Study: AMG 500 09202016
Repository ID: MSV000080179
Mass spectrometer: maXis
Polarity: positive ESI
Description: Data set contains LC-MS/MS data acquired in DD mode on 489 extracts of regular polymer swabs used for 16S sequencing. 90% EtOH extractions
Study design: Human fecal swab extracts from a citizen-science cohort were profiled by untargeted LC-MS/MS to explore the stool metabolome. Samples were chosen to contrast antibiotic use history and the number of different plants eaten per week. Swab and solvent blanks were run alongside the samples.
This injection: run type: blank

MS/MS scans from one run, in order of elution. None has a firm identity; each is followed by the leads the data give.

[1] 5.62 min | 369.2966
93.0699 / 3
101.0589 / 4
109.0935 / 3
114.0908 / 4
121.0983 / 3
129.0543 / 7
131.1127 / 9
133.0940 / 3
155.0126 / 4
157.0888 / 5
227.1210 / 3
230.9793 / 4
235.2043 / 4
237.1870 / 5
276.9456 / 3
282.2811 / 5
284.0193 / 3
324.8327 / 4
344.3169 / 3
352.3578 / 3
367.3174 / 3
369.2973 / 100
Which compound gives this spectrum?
Tentative composition C20H42NaO4+. Another ion of the same compound would help confirm this.

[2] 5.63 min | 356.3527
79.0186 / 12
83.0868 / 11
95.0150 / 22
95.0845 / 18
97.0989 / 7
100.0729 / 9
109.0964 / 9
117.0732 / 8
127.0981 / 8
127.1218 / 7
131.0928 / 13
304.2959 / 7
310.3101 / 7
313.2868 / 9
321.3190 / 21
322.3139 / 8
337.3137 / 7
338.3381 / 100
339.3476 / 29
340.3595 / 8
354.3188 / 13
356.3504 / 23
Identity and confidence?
The ion is C22H46NO2+. A better scan would help confirm this.

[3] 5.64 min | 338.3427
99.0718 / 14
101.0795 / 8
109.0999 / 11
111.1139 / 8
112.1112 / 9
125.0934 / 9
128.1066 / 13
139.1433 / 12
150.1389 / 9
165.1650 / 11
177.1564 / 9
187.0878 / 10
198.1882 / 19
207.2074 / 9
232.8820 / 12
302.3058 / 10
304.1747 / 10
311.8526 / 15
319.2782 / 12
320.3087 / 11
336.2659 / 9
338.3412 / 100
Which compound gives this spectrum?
The ion is C22H44NO+. A better scan would help confirm this.

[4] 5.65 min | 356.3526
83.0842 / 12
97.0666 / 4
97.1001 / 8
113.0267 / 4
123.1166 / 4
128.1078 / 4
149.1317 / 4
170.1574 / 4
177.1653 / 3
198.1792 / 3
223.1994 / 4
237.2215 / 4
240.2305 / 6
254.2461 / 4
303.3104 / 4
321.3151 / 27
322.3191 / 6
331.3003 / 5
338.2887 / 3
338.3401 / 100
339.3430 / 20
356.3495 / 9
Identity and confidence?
Likely formula C22H45NO2 ([M+H]+, ion C22H46NO2+).
Fragment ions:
356.3495: C22H46NO2+ (precursor)
338.3401: C22H44NO+ loss of H2O
321.3151: C22H41O+ loss of H2O + NH3
254.2461: C16H32NO+
240.2305: C15H30NO+
149.1317: C11H17+
128.1078: C7H14NO+
123.1166: C9H15+
97.1001: C7H13+

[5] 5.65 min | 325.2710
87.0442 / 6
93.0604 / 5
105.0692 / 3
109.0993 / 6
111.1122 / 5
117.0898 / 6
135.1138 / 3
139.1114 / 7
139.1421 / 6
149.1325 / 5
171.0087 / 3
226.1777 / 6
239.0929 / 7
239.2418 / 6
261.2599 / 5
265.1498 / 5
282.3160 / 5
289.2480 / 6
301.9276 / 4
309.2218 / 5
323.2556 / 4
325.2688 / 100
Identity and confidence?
Fragments with one fitting formula: 105.0692 C8H9+, 87.0442 C4H7O2+. No formula scored well. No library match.

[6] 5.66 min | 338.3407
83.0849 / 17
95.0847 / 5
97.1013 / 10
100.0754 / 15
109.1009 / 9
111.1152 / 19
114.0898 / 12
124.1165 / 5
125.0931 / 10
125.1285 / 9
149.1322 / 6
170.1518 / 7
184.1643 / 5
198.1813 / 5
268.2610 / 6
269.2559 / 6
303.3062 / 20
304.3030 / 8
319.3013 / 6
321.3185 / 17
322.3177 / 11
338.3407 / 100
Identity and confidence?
The ion is C22H44NO+.

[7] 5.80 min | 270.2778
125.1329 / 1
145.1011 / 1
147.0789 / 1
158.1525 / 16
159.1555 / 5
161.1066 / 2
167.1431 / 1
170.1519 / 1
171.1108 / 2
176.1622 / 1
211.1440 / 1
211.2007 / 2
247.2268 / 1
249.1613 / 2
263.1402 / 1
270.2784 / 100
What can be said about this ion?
Tentative composition C17H36NO+. A better scan would help confirm this.

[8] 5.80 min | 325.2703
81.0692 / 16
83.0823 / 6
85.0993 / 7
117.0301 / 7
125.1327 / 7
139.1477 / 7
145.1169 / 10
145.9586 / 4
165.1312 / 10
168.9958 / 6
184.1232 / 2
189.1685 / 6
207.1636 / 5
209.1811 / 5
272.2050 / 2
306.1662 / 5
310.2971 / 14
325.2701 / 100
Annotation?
Fragments with one fitting formula: 125.1327 C9H17+, 81.0692 C6H9+. No formula scored well. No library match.

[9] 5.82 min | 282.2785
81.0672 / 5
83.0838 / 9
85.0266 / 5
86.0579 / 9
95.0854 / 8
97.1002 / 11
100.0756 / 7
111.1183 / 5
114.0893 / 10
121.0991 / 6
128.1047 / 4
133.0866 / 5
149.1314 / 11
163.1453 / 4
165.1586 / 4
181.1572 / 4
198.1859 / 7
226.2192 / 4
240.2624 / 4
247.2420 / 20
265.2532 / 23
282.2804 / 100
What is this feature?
[M+H]+ of FA 18:1 amide, C18H35NO.

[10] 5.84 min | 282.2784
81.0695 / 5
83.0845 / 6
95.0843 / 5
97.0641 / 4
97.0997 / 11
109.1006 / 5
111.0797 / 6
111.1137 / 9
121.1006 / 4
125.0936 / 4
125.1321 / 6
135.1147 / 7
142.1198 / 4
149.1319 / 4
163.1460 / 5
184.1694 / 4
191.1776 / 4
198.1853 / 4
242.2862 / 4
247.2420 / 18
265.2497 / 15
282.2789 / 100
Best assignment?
Tentatively the lipid FA 18:1 amide (C18H35NO, [M+H]+).

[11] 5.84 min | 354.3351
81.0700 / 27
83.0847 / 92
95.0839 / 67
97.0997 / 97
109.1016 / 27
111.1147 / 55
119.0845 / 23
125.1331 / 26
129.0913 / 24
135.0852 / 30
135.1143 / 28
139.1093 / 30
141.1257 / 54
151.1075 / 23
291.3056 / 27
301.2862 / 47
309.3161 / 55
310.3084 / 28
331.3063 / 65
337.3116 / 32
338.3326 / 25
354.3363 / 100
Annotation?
Tentative composition C22H44NO2+. A better scan would help confirm this. Much of the strong signal is not assigned to this ion.

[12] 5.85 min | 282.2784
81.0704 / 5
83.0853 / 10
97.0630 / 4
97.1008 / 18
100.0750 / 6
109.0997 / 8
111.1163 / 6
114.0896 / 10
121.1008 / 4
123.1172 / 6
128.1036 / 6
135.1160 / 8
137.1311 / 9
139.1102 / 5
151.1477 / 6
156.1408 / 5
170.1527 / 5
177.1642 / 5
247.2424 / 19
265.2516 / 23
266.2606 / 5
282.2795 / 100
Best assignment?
Tentatively the lipid FA 18:1 amide (C18H35NO, [M+H]+).
Fragment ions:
282.2795: C18H36NO+ (precursor)
265.2516: C18H33O+ loss of NH3
247.2424: C18H31+ loss of H2O + NH3
170.1527: C10H20NO+
151.1477: C11H19+
135.1160: C10H15+
123.1172: C9H15+
121.1008: C9H13+
111.1163: C8H15+
100.0750: C5H10NO+
97.1008: C7H13+
83.0853: C6H11+
81.0704: C6H9+

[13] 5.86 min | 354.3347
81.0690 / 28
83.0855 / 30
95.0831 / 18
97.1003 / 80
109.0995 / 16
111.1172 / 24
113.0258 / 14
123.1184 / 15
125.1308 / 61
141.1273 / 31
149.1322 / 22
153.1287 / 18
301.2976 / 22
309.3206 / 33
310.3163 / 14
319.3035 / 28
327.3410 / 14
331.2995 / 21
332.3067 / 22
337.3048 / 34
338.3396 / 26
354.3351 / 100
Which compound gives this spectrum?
Tentative composition C22H44NO2+.

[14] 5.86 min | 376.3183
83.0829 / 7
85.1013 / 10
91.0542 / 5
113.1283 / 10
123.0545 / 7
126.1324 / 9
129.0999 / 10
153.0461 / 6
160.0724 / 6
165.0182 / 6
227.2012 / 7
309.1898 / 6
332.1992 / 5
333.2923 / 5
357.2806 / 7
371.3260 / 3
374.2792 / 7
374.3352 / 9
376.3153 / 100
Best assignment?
The ion is C22H43NNaO2+. Another ion of the same compound would help confirm this.

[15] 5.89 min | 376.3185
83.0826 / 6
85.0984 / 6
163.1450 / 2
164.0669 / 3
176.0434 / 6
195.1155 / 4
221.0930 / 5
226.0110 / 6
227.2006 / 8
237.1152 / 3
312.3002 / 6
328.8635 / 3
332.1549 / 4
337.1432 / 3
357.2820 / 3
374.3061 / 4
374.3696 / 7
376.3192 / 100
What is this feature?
Tentative composition C22H43NNaO2+. Another ion of the same compound would help confirm this.

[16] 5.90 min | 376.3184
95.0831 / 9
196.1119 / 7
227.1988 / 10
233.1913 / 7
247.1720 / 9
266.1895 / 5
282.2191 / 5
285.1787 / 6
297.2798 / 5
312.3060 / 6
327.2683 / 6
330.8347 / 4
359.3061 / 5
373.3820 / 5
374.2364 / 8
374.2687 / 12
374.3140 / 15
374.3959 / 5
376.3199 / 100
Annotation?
Tentative composition C22H43NNaO2+. Another ion of the same compound would help confirm this.

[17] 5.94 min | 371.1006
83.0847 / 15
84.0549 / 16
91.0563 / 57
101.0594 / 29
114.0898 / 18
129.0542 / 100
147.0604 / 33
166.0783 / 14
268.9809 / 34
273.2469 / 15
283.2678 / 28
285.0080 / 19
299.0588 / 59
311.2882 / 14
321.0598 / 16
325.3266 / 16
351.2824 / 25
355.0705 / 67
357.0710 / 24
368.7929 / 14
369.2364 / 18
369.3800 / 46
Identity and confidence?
Fragments with one fitting formula: 84.0549 C3H6N3+, 83.0847 C6H11+. No formula scored well. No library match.

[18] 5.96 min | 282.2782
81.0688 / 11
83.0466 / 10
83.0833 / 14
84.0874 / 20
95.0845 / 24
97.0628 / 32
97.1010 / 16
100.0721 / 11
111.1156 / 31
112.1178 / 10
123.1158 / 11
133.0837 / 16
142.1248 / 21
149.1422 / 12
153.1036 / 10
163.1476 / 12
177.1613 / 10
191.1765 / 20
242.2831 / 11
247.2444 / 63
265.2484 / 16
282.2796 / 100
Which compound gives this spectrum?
The ion is C18H36NO+.

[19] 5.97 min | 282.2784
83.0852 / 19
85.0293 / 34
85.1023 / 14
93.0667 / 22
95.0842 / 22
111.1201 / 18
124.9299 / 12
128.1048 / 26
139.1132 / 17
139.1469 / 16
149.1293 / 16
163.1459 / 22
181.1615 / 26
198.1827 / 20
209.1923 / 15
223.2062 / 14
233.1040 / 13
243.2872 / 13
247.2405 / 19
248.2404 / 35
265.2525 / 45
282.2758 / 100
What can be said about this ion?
Mass differences fit NH3 to 265.2525, H2O + NH3 to 247.2405. Fragments with one fitting formula: 139.1469 C10H19+, 83.0852 C6H11+. No formula scored well. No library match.

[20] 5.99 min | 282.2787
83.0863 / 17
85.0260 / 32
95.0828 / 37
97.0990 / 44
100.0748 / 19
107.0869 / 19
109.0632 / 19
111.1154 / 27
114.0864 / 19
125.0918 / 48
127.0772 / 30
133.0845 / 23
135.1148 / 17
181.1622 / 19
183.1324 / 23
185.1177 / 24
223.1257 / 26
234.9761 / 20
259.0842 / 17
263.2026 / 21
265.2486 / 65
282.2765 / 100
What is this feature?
Fragments with one fitting formula: 83.0863 C6H11+. No formula scored well. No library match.

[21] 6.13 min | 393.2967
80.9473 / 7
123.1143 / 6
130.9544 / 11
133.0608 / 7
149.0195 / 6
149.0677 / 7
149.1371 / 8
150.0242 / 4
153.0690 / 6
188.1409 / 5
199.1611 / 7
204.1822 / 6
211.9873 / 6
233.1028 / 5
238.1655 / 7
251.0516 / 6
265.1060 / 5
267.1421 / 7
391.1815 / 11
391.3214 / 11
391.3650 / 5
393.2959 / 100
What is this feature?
Tentative composition C22H42NaO4+. The call may need more than this one scan.

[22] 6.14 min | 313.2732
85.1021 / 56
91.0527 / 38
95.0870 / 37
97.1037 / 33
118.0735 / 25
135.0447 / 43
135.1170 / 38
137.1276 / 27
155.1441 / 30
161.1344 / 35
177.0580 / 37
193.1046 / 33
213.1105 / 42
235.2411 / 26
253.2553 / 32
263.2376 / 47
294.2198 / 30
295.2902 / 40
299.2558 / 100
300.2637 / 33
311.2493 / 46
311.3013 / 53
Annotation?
Tentative composition C19H37O3+.
